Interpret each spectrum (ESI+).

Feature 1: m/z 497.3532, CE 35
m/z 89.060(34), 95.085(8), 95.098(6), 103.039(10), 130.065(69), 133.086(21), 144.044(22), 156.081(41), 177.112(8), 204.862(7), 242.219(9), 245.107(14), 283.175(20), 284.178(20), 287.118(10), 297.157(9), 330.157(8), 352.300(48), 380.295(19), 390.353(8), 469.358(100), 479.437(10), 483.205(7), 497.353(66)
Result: Losses from the precursor: CO to 469.358. Low-mass fragments fit 156.081 C11H10N+, 130.065 C9H8N+, 103.039 C4H7O3+, 95.085 C7H11+, 89.060 C4H9O2+. Often a marker: 130.065 (indole methylene), 89.060 (polyethylene glycol unit); isomers are possible. No formula scored well. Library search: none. Retention 3.7 min.

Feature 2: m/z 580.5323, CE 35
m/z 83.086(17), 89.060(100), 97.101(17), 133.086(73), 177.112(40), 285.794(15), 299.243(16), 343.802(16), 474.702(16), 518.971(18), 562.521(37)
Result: Losses from the precursor: H2O to 562.521. Low-mass fragments fit 97.101 C7H13+, 89.060 C4H9O2+, 83.086 C6H11+. Often a marker: 89.060 (polyethylene glycol unit); isomers are possible. No formula scored well. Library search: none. Retention 3.7 min.

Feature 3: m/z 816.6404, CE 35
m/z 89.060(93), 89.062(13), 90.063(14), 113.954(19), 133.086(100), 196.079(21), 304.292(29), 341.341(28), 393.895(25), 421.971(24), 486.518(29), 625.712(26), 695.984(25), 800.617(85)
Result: C42H90NO13+; most likely C42H86O13 as [M+NH4]+. No structure assigned. Retention 3.7 min.

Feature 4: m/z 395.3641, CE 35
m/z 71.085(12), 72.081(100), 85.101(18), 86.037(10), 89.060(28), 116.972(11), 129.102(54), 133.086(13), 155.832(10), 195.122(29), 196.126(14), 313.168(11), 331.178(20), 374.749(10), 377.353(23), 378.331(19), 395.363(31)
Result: Losses from the precursor: H2O to 377.353. Low-mass fragments fit 129.102 C6H13N2O+, 89.060 C4H9O2+, 85.101 C6H13+, 72.081 C4H10N+, 71.085 C5H11+. Often a marker: 89.060 (polyethylene glycol unit); isomers are possible. No formula scored well. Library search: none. Retention 3.8 min.

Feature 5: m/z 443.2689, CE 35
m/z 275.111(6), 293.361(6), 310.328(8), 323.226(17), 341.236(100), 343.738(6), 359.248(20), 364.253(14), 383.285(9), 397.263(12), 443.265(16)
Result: Candidate ion formulas, none certain: C21H39N4O4S+ (74% of fragment height). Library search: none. The spectrum may be mixed. Retention 3.7 min.

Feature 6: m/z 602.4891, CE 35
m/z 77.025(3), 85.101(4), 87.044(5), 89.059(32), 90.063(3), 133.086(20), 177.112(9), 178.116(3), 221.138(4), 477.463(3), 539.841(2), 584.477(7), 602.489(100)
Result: Low-mass fragments fit 89.059 C4H9O2+, 87.044 C4H7O2+, 85.101 C6H13+. Often a marker: 89.059 (polyethylene glycol unit); isomers are possible. No formula scored well. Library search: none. The spectrum may be mixed. Retention 3.7 min.

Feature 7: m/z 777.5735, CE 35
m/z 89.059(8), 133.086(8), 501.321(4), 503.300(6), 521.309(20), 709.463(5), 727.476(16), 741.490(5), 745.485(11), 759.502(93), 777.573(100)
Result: Tentative composition C40H82NaO12+. This ion alone may not settle the call. The spectrum may be mixed. Retention 3.8 min.

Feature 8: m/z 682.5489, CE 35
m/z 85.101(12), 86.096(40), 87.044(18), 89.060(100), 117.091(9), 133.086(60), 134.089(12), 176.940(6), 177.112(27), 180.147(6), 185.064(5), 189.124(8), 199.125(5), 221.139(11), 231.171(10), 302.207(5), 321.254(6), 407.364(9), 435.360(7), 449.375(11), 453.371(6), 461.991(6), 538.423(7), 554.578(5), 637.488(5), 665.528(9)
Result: Tentative composition C37H72N5O6+. The spectrum may be mixed. Retention 3.7 min.
Annotated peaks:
85.101: C6H13+
86.096: C5H12N+
87.044: C4H7O2+
117.091: C6H13O2+
189.124: C8H17N2O3+
231.171: C11H23N2O3+
302.207: C14H28N3O4+
321.254: C19H33N2O2+
407.364: C25H47N2O2+
449.375: C27H49N2O3+
637.488: C35H65N4O6+ (C2H7N lost)

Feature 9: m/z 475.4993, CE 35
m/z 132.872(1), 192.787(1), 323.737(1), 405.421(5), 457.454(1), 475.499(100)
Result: Tentative composition C32H63N2+. Likely class: Azoles. Retention 3.7 min.
Annotated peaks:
405.421: C27H53N2+ (C5H10 lost)
475.499: precursor
Structure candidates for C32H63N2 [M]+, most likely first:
1-hexyl-2-octadecyl-3-pentylimidazol-3-ium, CCCCCCCCCCCCCCCCCCc1n(CCCCCC)cc[n+]1CCCCC, p=7%
2-heptadecyl-1-heptyl-3-pentylimidazol-3-ium, CCCCCCCCCCCCCCCCCc1n(CCCCCCC)cc[n+]1CCCCC, p=4%
other, p=89%

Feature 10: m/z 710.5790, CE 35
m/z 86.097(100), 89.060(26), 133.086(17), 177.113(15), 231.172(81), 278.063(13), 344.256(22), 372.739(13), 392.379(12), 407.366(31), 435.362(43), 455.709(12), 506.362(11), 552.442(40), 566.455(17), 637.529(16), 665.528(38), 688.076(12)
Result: Low-mass fragments fit 89.060 C4H9O2+, 86.097 C5H12N+. Often a marker: 89.060 (polyethylene glycol unit), 86.097 (leucine or isoleucine immonium); isomers are possible. No formula scored well. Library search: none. Retention 3.7 min.

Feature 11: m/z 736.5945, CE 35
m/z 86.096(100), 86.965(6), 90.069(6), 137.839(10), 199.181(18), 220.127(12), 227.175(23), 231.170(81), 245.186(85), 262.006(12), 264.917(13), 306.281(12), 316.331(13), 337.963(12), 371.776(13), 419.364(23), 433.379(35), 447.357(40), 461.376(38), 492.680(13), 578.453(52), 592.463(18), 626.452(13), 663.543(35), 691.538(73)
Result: Losses from the precursor: C2H7N to 691.538. Low-mass fragments fit 86.096 C5H12N+. Often a marker: 86.096 (leucine or isoleucine immonium); isomers are possible. No formula scored well. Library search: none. Retention 3.7 min.

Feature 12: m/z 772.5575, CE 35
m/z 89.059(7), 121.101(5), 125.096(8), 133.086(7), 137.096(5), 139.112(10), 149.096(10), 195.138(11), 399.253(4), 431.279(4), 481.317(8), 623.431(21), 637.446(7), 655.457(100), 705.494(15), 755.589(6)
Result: Low-mass fragments fit 149.096 C10H13O+, 139.112 C9H15O+, 137.096 C9H13O+, 125.096 C8H13O+, 121.101 C9H13+, 89.059 C4H9O2+. No formula scored well. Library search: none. Retention 3.8 min.

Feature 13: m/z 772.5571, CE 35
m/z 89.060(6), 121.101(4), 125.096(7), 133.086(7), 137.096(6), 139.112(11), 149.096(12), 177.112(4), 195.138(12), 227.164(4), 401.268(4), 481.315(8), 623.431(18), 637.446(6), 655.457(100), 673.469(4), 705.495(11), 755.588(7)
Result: Low-mass fragments fit 149.096 C10H13O+, 139.112 C9H15O+, 137.096 C9H13O+, 125.096 C8H13O+, 89.060 C4H9O2+. No formula scored well. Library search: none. Retention 3.9 min.

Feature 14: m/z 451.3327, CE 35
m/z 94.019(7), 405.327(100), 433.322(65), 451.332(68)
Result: Tentative composition C29H43N2O2+. Retention 3.7 min.
Annotated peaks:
405.327: C28H41N2+ (CH2O2 lost)
433.322: C29H41N2O+ (H2O lost)
451.332: precursor

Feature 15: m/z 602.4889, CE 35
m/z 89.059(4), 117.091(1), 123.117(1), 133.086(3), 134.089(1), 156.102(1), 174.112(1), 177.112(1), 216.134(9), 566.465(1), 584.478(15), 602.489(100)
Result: C36H64N3O4+; most likely C36H63N3O4 as [M+H]+. No structure assigned. Retention 3.8 min.
Annotated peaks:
117.091: C6H13O2+
123.117: C9H15+
156.102: C8H14NO2+
174.112: C8H16NO3+
216.134: C9H18N3O3+
566.465: C36H60N3O2+ (2 H2O lost)
584.478: C36H62N3O3+ (H2O lost)
602.489: precursor

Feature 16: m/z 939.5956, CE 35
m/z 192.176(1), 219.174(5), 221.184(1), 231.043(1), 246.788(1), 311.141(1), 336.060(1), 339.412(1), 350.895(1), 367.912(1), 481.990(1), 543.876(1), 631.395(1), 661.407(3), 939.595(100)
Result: [M+Na]+ of C56H84O10, probably CC(C)(C)c1cc(CCC(=O)OCC(CO)(COC(=O)CCc2cc(C(C)(C)C)c(O)c(C(C)(C)C)c2)COC(=O)CCc2cc(C(C)(C)C)c(O)c(C(C)(C)C)c2)cc(C(C)(C)C)c1O. This ion alone may not settle the call. Retention 3.8 min.
Annotated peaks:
219.174: C15H23O+
311.141: C21H20NaO+
336.060: C17H13NaO6+•
631.395: C38H56NaO6+
939.595: precursor

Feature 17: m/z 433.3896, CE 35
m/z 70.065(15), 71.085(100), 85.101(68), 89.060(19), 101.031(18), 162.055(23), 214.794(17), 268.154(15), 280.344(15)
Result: Low-mass fragments fit 89.060 C4H9O2+, 85.101 C6H13+, 71.085 C5H11+, 70.065 C4H8N+. Often a marker: 89.060 (polyethylene glycol unit), 70.065 (proline immonium); isomers are possible. No formula scored well. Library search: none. Retention 3.8 min.

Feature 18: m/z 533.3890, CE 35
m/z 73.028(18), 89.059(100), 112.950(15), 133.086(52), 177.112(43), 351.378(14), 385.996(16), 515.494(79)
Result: Low-mass fragments fit 89.059 C4H9O2+, 73.028 C3H5O2+. Often a marker: 89.059 (polyethylene glycol unit); isomers are possible. No formula scored well. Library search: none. The spectrum may be mixed. Retention 3.7 min.

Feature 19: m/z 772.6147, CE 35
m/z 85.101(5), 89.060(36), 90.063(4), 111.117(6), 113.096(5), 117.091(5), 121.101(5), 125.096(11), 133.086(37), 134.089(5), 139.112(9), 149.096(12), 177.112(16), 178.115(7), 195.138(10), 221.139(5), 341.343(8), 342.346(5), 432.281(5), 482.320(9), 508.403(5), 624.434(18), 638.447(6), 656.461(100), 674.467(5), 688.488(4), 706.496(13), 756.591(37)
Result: Ion formula C40H86NO12+; adduct and structure open. A better scan would help confirm this. Retention 3.7 min.

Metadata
Sample origin: Homo sapiens
Acquired on: Obitrap ID-X Tribrid
Decomposition stage: Skeletonised
Clinical group: deceased body donor
Time: 834 days post-mortem
Material: tibial bone
Method: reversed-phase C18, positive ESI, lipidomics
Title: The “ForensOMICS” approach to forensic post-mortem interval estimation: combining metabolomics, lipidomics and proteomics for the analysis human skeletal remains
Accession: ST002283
